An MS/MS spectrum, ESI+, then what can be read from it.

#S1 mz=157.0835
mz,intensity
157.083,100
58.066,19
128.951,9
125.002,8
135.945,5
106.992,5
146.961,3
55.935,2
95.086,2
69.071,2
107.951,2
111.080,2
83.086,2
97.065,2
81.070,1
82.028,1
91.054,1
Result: Best ion formula, uncertain: C6H14NaO3+. The call may need more than this one scan. Eluted at 442 s.

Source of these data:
Instrument: Q Exactive
Preparation in this study: Purified compounds analysed on a Q Exactive mass spectrometer.
Run type: standard
Method: Q Exactive
Material: cyclotheonamide
Dataset: Theonella swinhoei standards
Repository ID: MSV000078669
